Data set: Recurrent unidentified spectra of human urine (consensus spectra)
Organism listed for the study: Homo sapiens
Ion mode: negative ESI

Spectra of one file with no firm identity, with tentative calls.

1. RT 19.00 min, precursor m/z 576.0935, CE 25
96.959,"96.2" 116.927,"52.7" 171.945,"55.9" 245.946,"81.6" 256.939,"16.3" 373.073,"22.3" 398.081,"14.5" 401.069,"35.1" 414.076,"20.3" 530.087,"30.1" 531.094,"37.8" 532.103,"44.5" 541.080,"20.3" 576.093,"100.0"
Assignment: Mass differences fit CO2 to 532.103, CH2O2 to 530.087.

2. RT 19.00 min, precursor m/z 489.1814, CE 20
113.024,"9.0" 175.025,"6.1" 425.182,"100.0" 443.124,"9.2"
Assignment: By mass alone: 113.024 C5H5O3-. Tentative formulas, best first: C24H30N2O7P-, score 0.14.

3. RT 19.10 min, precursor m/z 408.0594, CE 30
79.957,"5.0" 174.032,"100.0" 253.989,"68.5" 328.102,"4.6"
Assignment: Tentative formulas, best first: C18H18NO6S2-, score 0.34; C14H18NO11S-, score 0.32.

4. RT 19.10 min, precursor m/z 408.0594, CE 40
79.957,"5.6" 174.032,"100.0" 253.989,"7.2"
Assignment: Tentative formulas, best first: C14H18NO11S-, score 0.28; C18H18NO6S2-, score 0.23.

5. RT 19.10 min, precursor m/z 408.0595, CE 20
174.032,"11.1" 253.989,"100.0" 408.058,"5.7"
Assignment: Tentative formulas, best first: C14H18NO11S-, score 0.29; C18H18NO6S2-, score 0.19.

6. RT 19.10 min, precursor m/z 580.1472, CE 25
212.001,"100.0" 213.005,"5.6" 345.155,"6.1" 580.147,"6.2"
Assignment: Tentative formulas, best first: C26H30NO12S-, score 0.09.

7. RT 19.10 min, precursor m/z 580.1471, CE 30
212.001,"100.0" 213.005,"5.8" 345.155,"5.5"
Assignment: Tentative formulas, best first: C26H30NO12S-, score 0.10.

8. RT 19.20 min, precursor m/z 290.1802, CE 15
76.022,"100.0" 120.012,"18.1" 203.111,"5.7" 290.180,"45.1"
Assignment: Tentative formulas, best first: C14H28NO3S-, score 0.81. If right, neutral C14H29NO3S, [M-H]-. Under C14H28NO3S-: main product ions: 203.111 C10H19O2S-, 120.012 C3H6NO2S-, 76.022 C2H6NS-.

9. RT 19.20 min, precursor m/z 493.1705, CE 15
113.024,"6.9"[C5H5O3-] 175.025,"5.9"[C6H7O6-] 285.111,"49.4"[C17H17O4-] 425.147,"4.2"[C20H25O10- (C4H4O lost)] 425.181,"37.0" 447.164,"100.0"[C23H27O9- (CH2O2 lost)] 493.170,"88.4"[C24H29O11- precursor]
Assignment: Tentative composition C24H29O11-. Confidence 0.56.

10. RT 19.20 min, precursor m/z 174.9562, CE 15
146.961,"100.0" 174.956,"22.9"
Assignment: Reads as inorganic or metal-containing ion. Confidence 0.80.

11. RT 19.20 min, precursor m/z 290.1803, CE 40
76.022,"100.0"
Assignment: Tentative formulas, best first: C14H28NO3S-, score 0.78. If right, neutral C14H29NO3S, [M-H]-.

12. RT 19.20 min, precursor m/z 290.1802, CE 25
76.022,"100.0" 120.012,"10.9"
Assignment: Tentative formulas, best first: C14H28NO3S-, score 0.75. If right, neutral C14H29NO3S, [M-H]-. Under C14H28NO3S-: assigned ions: 120.012 C3H6NO2S-, 76.022 C2H6NS-.

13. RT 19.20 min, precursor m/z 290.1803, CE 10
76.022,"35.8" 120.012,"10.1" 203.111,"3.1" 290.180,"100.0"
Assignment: Tentative formulas, best first: C14H28NO3S-, score 0.79. If right, neutral C14H29NO3S, [M-H]-. Under C14H28NO3S-: assigned ions: 203.111 C10H19O2S-, 120.012 C3H6NO2S-, 76.022 C2H6NS-.

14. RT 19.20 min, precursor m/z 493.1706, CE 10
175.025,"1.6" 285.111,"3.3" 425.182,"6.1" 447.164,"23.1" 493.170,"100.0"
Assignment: Mass differences fit CH2O2 to 447.164. Tentative formulas, best first: C24H29O11-, score 0.63. Under C24H29O11-: main product ions: 447.164 C23H27O9-, 285.111 C17H17O4-, 175.025 C6H7O6-.

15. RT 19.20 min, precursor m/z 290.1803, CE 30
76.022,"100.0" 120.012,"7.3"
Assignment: Tentative formulas, best first: C14H28NO3S-, score 0.67. If right, neutral C14H29NO3S, [M-H]-. Under C14H28NO3S-: main product ions: 120.012 C3H6NO2S-, 76.022 C2H6NS-.

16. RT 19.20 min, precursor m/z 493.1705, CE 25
113.024,"12.4"[C5H5O3-] 263.129,"14.5"[C15H19O4-] 285.111,"100.0"[C17H17O4-] 425.182,"23.6" 447.164,"12.9"[C23H27O9- (CH2O2 lost)]
Assignment: Tentative composition C24H29O11-. Confidence 0.56.

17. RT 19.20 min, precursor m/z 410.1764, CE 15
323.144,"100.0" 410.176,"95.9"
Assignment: Tentative formulas, best first: C19H28N3O5S-, score 0.22; C20H29NO6P-, score 0.10.

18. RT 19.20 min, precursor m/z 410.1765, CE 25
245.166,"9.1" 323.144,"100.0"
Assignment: Tentative formulas, best first: C20H29NO6P-, score 0.17.

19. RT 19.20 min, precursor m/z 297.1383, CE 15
166.924,"0.5" 229.145,"0.6"[C12H21O4- (H4O2S lost)] 297.138,"100.0"[C12H25O6S- precursor]
Assignment: Ion C12H25O6S-, likely [M-H]- of C12H26O6S; structure open. A better scan would help confirm this. Confidence 0.79.

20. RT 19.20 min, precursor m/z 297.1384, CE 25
96.960,"5.3"[HO4S-] 229.145,"0.5"[C12H21O4- (H4O2S lost)] 297.138,"100.0"[C12H25O6S- precursor]
Assignment: Ion C12H25O6S-, likely [M-H]- of C12H26O6S; structure open. A better scan would help confirm this. Confidence 0.79.

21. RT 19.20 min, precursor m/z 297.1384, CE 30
96.960,"21.2"[HO4S-] 297.138,"100.0"[C12H25O6S- precursor]
Assignment: Ion C12H25O6S-, likely [M-H]- of C12H26O6S; structure open. Confidence 0.85.

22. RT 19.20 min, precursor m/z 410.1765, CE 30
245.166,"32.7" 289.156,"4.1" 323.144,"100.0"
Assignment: Tentative formulas, best first: C19H28N3O5S-, score 0.24; C20H29NO6P-, score 0.15.

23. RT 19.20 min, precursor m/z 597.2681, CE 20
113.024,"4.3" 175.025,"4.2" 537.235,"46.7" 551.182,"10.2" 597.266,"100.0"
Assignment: By mass alone: 113.024 C5H5O3-. Tentative formulas, best first: C28H41N2O12-, score 0.32.

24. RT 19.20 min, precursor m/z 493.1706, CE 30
113.024,"13.8"[C5H5O3-] 149.061,"4.1"[C9H9O2-] 263.129,"29.8"[C15H19O4-] 285.111,"100.0"[C17H17O4-] 425.182,"14.3"
Assignment: Tentative composition C24H29O11-. Confidence 0.56.

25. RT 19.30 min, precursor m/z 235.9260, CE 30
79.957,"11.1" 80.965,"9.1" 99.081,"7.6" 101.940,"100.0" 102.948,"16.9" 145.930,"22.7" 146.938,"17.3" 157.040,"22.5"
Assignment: Reads as inorganic or metal-containing ion. Confidence 0.80.

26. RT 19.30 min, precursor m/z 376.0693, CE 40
79.957,"16.2" 82.996,"15.2"[C4H3S-] 169.066,"14.3"[C12H9O-] 212.108,"27.2"[C14H14NO- (C4H4O3S2 lost)] 238.046,"52.1"[C15H10OS-•] 296.112,"100.0"[C18H18NOS- (SO3 lost)]
Assignment: Ion C18H18NO4S2-, likely [M-H]- of C18H19NO4S2; structure open. Confidence 0.74.
Candidates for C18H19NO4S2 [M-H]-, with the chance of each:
- CNCCC(c1cccs1)c1ccc2ccccc2c1OS(=O)(=O)O (in silico) (0.10)
- CNCCC(c1cccs1)c1ccc(OS(=O)(=O)O)c2ccccc12 (in silico) (0.04)
- CNCCC(c1cccs1)c1c(OS(=O)(=O)O)ccc2ccccc12 (in silico) (0.04)
- other (0.82)

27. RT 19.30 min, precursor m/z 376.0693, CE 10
113.024,"0.6"[C5H5O3-] 175.024,"0.5"[C7H11OS2-] 286.108,"0.6"[C16H16NO4- (C2H2S2 lost)] 296.111,"1.0"[C18H18NOS- (SO3 lost)] 376.068,"100.0"[C18H18NO4S2- precursor]
Assignment: Tentative composition C18H18NO4S2-. A better scan would help confirm this. Confidence 0.73.
Candidates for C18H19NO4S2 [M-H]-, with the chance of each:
- CNCCC(c1cccs1)c1ccc2ccccc2c1OS(=O)(=O)O (in silico) (0.07)
- CNCCC(c1cccs1)c1ccc(OS(=O)(=O)O)c2ccccc12 (in silico) (0.03)
- other (0.90)

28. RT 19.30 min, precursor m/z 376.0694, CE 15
79.957,"0.9" 113.024,"1.4"[C5H5O3-] 175.025,"0.6"[C7H11OS2-] 221.999,"0.7" 241.073,"0.6" 286.109,"0.7"[C16H16NO4- (C2H2S2 lost)] 296.112,"10.3"[C18H18NOS- (SO3 lost)] 376.068,"100.0"[C18H18NO4S2- precursor]
Assignment: Tentative composition C18H18NO4S2-. A better scan would help confirm this. Confidence 0.73.
Candidates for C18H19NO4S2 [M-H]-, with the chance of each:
- CNCCC(c1cccs1)c1ccc2ccccc2c1OS(=O)(=O)O (in silico) (0.07)
- CNCCC(c1cccs1)c1ccc(OS(=O)(=O)O)c2ccccc12 (in silico) (0.03)
- other (0.90)

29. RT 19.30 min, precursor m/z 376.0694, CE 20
79.957,"5.8" 113.024,"2.7"[C5H5O3-] 221.999,"2.9" 296.112,"63.7"[C18H18NOS- (SO3 lost)] 376.068,"100.0"[C18H18NO4S2- precursor]
Assignment: Tentative composition C18H18NO4S2-. A better scan would help confirm this. Confidence 0.73.
Candidates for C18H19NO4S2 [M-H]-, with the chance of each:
- CNCCC(c1cccs1)c1ccc2ccccc2c1OS(=O)(=O)O (in silico) (0.07)
- CNCCC(c1cccs1)c1ccc(OS(=O)(=O)O)c2ccccc12 (in silico) (0.03)
- other (0.90)
